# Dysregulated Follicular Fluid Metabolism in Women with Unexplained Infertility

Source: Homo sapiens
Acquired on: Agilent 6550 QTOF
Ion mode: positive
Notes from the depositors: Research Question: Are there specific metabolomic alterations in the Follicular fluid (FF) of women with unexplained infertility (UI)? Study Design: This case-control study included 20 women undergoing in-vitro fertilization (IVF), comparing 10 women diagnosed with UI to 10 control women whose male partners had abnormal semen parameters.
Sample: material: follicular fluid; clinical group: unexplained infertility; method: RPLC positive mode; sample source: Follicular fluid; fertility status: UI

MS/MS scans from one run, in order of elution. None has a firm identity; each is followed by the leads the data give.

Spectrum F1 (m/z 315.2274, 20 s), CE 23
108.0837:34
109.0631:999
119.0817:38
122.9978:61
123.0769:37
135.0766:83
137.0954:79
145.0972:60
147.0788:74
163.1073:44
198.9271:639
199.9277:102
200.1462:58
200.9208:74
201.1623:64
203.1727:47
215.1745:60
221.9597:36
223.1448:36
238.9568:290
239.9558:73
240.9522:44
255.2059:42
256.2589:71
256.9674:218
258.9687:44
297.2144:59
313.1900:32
Likely progesterone, CC(=O)C1CCC2C3CCC4=CC(=O)CCC4(C)C3CCC12C (C21H30O2, [M+H]+). Some main peaks are unassigned, so the spectrum may be mixed.

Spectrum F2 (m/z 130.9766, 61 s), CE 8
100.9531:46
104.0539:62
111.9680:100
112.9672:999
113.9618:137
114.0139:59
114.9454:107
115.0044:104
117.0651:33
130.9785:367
Likely inorganic or metal-containing ion. (p = 0.80)

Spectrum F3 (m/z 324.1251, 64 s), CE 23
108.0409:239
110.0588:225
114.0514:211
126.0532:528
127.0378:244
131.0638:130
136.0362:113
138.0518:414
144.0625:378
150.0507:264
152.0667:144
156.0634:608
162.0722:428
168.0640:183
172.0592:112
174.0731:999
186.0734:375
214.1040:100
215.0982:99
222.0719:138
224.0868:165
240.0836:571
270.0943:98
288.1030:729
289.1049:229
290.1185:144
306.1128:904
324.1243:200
Neutral losses: 2 H2O to 288.1030, C6H10O5 to 162.0722, C6H12O6 to 144.0625. Formula candidates: C10H23NNaO9+ 0.18. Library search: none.

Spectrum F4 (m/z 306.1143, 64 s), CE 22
109.0248:126 (C4H6NaO2+)
110.0583:282 (C6H8NO+)
111.0406:138 (C4H8NaO2+)
114.0516:100 (C3H9NNaO2+)
115.0357:216 (C3H8NaO3+)
122.0580:160
123.0598:84
126.0524:338 (C4H9NNaO2+)
127.0362:211 (C4H8NaO3+)
138.0515:259 (C5H9NNaO2+)
140.0674:146 (C5H11NNaO2+)
144.0618:310 (C4H11NNaO3+)
146.0782:87
150.0529:141 (C8H8NO2+)
156.0623:369 (C5H11NNaO3+)
158.0795:154 (C7H12NO3+)
162.0736:234
164.0661:75
164.0908:79 (C6H14NO4+)
168.0624:162 (C6H11NNaO3+)
174.0728:778 (C5H13NNaO4+)
186.0729:162 (C6H13NNaO4+)
216.0801:202
228.0824:150 (C8H15NNaO5+ loss of C2H6O3)
240.0827:473
270.0942:120
288.1040:468 (C10H19NNaO7+ loss of H2O)
306.1143:999 (C10H21NNaO8+ (precursor))
Tentatively O=CC(NCC(O)C(O)CO)C(O)C(O)C(O)CO or a related isomer (C10H21NO8, [M+Na]+). Class: Organooxygen compounds. This ion alone may not settle the call. (p = 0.68)

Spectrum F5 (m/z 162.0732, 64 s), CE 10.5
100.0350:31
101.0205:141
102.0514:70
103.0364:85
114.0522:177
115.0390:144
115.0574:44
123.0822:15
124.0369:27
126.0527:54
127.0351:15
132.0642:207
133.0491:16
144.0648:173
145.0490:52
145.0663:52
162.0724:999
Neutral losses: 2 H2O to 126.0527, C2H4O2 to 102.0514. Low-mass fragments fit 132.0642 C5H10NO3+. No confident formula. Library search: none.

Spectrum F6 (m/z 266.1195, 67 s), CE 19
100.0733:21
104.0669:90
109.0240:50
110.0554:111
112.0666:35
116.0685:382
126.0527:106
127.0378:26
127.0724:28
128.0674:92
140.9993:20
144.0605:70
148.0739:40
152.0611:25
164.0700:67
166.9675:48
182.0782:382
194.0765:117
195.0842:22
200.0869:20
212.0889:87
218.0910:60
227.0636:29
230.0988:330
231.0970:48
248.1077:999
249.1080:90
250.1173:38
Neutral losses: H2O to 248.1077, 2 H2O to 230.0988. No confident formula. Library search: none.

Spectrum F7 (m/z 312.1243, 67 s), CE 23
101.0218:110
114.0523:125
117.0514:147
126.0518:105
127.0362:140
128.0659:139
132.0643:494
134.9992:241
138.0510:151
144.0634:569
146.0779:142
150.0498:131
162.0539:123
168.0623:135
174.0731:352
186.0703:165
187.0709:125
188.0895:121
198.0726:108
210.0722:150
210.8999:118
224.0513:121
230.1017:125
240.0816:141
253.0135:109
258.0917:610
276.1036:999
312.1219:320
Neutral losses: 2 H2O to 276.1036, 3 H2O to 258.0917. Low-mass fragments fit 144.0634 C6H10NO3+, 132.0643 C5H10NO3+, 101.0218 C4H5O3+. No confident formula. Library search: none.

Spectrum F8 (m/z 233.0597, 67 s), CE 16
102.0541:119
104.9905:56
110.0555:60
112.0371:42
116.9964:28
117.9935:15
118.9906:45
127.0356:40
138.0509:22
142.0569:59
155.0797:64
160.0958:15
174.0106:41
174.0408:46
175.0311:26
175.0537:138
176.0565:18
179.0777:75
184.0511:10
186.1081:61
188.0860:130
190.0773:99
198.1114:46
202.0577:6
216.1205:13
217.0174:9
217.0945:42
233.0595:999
Low-mass fragments fit 102.0541 C4H8NO2+. No confident formula. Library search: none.

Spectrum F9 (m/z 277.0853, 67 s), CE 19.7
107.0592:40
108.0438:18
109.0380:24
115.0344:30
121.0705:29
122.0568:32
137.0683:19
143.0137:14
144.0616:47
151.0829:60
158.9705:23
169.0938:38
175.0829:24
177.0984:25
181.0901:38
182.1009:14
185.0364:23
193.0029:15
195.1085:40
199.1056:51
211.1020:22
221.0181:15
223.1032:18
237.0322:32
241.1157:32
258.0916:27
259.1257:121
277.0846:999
Neutral losses: C6H10O5 to 115.0344. Low-mass fragments fit 109.0380 C5H5N2O+, 108.0438 C6H6NO+, 107.0592 C6H7N2+. No confident formula. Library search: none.

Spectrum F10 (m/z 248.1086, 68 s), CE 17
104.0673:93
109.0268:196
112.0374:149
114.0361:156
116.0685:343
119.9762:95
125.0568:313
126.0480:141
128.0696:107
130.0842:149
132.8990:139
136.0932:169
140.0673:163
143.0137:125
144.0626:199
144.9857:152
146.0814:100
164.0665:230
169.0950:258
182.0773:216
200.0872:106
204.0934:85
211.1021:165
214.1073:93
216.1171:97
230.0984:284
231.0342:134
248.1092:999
Neutral losses: H2O to 230.0984. No confident formula. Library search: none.

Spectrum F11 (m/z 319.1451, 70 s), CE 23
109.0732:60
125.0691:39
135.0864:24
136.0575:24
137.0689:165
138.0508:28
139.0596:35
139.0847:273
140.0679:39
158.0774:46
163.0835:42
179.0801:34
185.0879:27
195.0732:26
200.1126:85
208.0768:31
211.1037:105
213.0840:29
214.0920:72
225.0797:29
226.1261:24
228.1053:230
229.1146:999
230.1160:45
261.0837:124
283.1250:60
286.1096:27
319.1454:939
Tentative composition C13H23N2O7+.

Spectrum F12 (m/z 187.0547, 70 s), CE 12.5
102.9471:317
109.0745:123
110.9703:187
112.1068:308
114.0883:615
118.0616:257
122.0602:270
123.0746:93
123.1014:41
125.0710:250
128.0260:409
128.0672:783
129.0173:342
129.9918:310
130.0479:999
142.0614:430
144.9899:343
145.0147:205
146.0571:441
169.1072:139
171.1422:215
No confident formula. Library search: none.

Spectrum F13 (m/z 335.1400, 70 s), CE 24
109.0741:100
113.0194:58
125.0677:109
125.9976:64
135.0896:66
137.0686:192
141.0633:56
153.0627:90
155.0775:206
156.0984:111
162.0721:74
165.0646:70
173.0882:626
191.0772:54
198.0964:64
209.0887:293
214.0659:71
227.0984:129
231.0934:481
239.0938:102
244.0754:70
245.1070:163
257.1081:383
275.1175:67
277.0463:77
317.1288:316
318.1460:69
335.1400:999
Neutral losses: H2O to 317.1288, C6H10O5 to 173.0882, C6H12O6 to 155.0775. Low-mass fragments fit 135.0896 C8H11N2+. Formula candidates: C11H24N2NaO8+ 0.14. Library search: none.

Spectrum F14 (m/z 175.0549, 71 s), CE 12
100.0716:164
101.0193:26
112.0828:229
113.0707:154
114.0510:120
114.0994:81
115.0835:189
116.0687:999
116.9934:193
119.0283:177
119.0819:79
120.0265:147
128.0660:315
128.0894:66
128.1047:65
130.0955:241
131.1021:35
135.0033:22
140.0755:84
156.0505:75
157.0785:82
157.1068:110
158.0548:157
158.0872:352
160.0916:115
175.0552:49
Low-mass fragments fit 113.0707 C5H9N2O+. No confident formula. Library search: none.

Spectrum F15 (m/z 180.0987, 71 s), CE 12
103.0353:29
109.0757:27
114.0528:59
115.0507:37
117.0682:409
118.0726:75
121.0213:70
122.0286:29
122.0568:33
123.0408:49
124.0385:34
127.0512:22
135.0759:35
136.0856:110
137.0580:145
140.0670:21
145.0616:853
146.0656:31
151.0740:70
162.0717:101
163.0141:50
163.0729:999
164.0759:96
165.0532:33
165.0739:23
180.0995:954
Neutral losses: NH3 to 163.0729, H2O + NH3 to 145.0616. Low-mass fragments fit 136.0856 C7H10N3+, 117.0682 C9H9+. No confident formula. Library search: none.
